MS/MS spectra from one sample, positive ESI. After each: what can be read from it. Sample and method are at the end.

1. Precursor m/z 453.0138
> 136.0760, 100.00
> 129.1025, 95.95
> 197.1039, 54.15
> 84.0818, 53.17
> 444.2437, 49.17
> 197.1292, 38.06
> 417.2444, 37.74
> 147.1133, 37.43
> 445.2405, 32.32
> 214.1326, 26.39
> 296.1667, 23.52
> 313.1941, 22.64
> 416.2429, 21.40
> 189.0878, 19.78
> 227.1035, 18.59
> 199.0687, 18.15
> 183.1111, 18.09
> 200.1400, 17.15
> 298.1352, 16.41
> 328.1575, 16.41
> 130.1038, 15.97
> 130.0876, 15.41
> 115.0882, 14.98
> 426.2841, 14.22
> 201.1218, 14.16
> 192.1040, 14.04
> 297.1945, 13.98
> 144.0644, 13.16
By mass alone: 147.1133 C6H15N2O2+, 84.0818 C5H10N+. RT 2.9 min.

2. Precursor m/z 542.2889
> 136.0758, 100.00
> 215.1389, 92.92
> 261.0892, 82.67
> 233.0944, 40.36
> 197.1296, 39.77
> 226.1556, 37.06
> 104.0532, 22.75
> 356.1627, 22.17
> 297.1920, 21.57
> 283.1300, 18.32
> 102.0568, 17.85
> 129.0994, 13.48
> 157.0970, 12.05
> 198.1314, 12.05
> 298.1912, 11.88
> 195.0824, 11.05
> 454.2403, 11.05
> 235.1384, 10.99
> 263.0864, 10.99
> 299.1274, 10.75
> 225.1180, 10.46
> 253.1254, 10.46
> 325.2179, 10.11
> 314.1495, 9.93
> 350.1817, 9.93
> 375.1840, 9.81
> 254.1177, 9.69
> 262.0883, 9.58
Tentative formulas, best first: C26H44N3O7S+ 0.09. RT 3.1 min.

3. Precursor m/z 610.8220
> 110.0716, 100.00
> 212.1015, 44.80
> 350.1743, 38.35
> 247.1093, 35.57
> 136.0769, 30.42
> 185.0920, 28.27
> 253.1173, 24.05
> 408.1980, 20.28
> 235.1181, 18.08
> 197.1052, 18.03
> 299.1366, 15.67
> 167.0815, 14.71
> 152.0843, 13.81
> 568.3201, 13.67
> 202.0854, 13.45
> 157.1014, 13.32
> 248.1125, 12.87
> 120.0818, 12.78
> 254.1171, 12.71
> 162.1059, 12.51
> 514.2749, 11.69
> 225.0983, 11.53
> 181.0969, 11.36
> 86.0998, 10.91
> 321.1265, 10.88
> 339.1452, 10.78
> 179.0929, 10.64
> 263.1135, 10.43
By mass alone: 157.1014 C12H13+, 136.0769 C8H10NO+, 120.0818 C8H10N+, 110.0716 C5H8N3+. RT 3.4 min.

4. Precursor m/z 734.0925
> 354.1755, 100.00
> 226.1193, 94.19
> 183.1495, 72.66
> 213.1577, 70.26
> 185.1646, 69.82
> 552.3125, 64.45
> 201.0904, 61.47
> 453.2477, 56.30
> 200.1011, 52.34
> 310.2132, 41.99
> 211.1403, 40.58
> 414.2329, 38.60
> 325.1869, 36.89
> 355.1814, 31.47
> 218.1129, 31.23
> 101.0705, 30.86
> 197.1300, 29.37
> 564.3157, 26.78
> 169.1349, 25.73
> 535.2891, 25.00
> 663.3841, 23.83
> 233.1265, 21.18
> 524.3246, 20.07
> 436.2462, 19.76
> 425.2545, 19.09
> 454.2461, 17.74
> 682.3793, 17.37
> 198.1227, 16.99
By mass alone: 169.1349 C9H17N2O+, 101.0705 C4H9N2O+. RT 3.8 min.

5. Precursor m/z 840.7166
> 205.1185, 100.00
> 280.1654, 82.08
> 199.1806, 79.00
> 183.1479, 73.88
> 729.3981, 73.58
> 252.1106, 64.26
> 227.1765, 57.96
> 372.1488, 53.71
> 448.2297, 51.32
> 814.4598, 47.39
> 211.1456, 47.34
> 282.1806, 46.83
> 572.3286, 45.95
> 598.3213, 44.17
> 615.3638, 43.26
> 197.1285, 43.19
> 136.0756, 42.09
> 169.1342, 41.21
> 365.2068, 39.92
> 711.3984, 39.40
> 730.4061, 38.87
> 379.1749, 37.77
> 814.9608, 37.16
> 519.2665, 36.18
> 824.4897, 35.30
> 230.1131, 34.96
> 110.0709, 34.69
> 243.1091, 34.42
By mass alone: 169.1342 C9H17N2O+, 110.0709 C5H8N3+. RT 4.2 min.

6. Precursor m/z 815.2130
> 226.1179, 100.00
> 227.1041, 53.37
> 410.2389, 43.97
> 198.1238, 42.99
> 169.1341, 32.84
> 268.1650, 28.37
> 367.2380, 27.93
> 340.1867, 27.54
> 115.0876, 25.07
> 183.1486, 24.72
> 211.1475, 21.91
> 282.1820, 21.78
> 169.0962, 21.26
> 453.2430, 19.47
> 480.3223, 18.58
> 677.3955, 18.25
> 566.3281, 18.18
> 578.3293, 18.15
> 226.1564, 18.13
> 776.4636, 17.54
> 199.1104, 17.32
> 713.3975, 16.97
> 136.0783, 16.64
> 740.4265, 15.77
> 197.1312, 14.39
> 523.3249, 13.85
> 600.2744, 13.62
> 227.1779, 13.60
By mass alone: 169.1341 C9H17N2O+, 115.0876 C5H11N2O+. RT 4.3 min.

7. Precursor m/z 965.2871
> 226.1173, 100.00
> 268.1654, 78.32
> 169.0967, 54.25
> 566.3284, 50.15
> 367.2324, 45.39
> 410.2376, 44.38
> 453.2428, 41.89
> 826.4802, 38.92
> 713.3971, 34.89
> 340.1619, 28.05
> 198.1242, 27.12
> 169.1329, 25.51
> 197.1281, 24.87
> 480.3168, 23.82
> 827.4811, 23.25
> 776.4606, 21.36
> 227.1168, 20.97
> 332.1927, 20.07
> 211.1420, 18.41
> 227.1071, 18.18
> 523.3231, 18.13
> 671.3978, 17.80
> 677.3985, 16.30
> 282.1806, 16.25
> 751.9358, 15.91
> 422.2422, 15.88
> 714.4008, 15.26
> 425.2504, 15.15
Not annotated. RT 4.5 min.

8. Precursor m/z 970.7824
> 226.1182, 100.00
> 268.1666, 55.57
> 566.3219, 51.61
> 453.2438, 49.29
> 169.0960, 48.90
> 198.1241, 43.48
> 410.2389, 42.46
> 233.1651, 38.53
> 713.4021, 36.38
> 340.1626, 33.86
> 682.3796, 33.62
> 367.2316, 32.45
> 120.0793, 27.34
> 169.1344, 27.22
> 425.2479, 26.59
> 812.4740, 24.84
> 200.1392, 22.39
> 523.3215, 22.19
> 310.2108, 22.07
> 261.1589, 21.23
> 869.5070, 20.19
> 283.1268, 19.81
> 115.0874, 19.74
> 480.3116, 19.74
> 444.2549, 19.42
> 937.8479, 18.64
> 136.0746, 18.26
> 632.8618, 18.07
By mass alone: 169.1344 C9H17N2O+, 115.0874 C5H11N2O+. RT 4.5 min.

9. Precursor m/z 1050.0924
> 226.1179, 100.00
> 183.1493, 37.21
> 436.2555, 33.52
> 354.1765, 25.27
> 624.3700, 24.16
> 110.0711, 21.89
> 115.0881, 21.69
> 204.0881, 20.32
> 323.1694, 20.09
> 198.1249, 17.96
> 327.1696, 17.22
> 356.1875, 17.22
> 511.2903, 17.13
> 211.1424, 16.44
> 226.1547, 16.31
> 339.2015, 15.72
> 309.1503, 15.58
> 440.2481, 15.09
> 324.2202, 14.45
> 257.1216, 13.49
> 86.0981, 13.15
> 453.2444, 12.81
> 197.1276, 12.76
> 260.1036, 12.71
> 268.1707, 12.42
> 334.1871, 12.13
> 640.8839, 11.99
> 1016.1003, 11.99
By mass alone: 110.0711 C5H8N3+. RT 5.0 min.

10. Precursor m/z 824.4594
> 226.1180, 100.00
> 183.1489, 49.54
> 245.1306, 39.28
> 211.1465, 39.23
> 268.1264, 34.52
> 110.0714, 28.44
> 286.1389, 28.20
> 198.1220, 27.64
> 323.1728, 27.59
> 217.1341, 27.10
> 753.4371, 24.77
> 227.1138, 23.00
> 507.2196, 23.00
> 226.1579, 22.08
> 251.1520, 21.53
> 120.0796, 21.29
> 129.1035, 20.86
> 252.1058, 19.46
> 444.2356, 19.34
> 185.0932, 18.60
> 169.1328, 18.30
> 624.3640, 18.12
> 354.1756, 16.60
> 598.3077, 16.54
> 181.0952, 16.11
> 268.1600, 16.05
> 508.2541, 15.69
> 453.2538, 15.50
By mass alone: 129.1035 C6H13N2O+, 110.0714 C5H8N3+. RT 5.0 min.

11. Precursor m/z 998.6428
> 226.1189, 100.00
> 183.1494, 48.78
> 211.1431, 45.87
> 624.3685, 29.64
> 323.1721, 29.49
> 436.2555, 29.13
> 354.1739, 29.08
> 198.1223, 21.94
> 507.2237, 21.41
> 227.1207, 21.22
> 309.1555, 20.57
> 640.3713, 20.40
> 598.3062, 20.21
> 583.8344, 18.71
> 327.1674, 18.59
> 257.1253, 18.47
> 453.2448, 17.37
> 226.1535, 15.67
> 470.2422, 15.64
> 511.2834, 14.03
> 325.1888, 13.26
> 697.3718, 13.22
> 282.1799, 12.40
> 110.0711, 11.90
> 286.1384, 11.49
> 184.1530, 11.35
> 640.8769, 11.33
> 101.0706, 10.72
By mass alone: 110.0711 C5H8N3+, 101.0706 C4H9N2O+. RT 5.0 min.

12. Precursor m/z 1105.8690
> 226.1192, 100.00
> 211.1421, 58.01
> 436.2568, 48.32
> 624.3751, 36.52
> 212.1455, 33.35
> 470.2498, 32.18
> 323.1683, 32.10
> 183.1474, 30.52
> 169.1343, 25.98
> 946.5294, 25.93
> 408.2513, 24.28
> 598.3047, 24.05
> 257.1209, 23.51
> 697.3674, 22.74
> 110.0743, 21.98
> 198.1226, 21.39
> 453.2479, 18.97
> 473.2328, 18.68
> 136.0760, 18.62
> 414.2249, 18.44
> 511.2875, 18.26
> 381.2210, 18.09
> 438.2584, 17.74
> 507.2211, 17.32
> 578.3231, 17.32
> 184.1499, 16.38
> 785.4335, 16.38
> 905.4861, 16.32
By mass alone: 169.1343 C9H17N2O+. RT 5.1 min.

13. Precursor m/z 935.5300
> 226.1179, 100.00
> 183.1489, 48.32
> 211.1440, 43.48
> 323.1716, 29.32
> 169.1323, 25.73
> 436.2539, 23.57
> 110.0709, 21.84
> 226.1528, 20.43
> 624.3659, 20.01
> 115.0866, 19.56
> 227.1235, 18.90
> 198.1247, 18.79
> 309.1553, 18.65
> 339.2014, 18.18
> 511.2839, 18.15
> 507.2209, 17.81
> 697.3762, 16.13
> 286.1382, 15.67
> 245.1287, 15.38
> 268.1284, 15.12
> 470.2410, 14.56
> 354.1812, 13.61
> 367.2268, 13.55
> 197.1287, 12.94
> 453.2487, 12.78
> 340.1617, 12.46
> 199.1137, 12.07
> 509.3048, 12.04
By mass alone: 115.0866 C5H11N2O+, 110.0709 C5H8N3+. RT 5.1 min.

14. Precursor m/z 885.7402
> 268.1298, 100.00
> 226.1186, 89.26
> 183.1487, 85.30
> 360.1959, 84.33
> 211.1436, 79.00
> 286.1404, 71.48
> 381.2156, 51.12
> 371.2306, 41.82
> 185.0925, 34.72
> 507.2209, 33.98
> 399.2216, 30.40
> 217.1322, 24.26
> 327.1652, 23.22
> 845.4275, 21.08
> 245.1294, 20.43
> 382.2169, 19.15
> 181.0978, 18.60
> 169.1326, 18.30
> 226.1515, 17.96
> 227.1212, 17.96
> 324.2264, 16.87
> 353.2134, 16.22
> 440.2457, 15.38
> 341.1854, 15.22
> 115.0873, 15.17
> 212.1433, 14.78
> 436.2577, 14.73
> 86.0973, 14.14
By mass alone: 115.0873 C5H11N2O+, 86.0973 C5H12N+. RT 5.2 min.

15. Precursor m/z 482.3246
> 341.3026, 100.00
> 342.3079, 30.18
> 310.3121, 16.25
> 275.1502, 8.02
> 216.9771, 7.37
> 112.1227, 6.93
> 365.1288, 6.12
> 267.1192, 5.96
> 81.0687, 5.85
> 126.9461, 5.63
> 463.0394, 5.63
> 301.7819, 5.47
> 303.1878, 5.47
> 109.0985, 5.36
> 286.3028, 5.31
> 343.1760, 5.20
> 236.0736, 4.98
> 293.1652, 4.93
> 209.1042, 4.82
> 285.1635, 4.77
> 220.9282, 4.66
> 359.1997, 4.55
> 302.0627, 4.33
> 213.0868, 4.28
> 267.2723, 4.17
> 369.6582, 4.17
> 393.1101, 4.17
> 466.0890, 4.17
Ion formula C23H49NO7P+; adduct and structure open. Another ion of the same compound would help confirm this. RT 7.1 min.

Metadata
Sample origin: Homo sapiens
Mass spectrometer: maXis
This injection: extract: methanol-water (4:1); method: positive ESI, C18 RP-UPLC, maXis Impact, 10 uL injection; material: breast milk; clinical group: healthy
Tags: breast milk, GNPS, SEED CMI
Repository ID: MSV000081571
